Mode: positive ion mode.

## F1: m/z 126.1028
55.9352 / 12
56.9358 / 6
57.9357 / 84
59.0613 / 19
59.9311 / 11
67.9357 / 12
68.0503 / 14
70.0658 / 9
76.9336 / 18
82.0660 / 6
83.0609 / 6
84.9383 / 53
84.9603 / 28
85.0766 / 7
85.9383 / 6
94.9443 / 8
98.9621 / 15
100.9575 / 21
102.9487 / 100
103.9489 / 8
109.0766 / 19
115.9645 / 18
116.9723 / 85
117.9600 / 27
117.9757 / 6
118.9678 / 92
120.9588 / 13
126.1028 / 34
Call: Likely formula C6H11N3 ([M+H]+, ion C6H12N3+). Some main peaks are unassigned, so the spectrum may be mixed. Observed at 2.1 min.

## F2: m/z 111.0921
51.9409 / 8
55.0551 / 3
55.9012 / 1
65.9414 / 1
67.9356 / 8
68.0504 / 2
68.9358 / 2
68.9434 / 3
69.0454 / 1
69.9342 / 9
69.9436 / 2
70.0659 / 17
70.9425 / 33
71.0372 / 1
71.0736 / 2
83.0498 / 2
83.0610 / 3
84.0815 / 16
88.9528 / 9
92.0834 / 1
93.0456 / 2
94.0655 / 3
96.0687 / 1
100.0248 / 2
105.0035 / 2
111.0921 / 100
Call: Ion formula C6H11N2+; adduct and structure open. Observed at 0.7 min.

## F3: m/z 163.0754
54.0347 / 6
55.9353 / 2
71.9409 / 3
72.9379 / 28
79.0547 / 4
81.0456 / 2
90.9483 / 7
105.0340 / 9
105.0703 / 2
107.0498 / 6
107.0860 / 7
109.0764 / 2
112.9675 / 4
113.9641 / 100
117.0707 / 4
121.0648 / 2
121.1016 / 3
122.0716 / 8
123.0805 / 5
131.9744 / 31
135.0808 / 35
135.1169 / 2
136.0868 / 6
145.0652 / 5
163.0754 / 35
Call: Ion formula C10H11O2+; adduct and structure open. This scan alone may not settle the call. Some main peaks are unassigned, so the spectrum may be mixed. Observed at 2.5 min.

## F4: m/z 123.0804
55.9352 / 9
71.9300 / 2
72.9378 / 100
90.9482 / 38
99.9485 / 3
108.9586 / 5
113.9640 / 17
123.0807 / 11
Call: Tentative composition C8H11O+. Some main peaks are unassigned, so the spectrum may be mixed. Observed at 2.4 min.

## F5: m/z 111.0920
51.9408 / 2
55.0186 / 2
55.0551 / 5 (C4H7+)
56.0503 / 3 (C3H6N+)
67.0551 / 2 (C5H7+)
67.9356 / 4
68.0502 / 6 (C4H6N+)
68.9358 / 1
68.9434 / 2
69.0456 / 2 (C3H5N2+)
69.0707 / 2 (C5H9+)
69.9345 / 8
70.0658 / 19 (C4H8N+)
70.9425 / 23
71.0737 / 3
82.0658 / 2 (C5H8N+)
83.0500 / 2
83.0610 / 3 (C4H7N2+)
84.0815 / 14 (C5H10N+)
86.9305 / 1
88.0046 / 1
88.9529 / 6
91.0549 / 1
93.0704 / 3
94.0657 / 11 (C6H8N+)
96.0688 / 3
106.9629 / 1
111.0920 / 100 (precursor)
Call: Ion formula C6H11N2+; adduct and structure open. Observed at 2.3 min.

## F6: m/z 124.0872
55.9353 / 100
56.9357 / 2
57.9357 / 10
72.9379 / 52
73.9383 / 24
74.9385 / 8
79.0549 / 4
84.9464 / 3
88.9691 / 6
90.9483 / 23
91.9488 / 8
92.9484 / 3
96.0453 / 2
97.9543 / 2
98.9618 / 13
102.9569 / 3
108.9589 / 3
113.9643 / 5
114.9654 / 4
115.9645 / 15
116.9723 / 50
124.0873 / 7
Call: Reads as inorganic or metal-containing ion. Observed at 2.2 min.

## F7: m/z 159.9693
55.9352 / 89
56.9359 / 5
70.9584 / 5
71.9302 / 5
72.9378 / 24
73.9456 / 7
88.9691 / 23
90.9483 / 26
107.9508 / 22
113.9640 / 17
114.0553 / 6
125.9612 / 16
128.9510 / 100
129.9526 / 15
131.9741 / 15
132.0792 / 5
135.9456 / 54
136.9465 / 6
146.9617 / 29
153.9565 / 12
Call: Reads as inorganic or metal-containing ion. Observed at 1.8 min.

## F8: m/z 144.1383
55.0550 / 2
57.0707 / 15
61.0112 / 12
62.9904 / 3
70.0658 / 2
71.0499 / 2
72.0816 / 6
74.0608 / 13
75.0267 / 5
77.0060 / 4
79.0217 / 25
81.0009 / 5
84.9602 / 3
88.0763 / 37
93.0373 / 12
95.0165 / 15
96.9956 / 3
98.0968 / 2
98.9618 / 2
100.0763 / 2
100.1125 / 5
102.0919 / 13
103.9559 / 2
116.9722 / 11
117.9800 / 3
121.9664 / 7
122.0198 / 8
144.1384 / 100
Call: Likely formula C8H17NO ([M+H]+, ion C8H18NO+). Observed at 2.4 min.

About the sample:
MS platform: Q Exactive
Run type: blank
Data set: samples run for paper
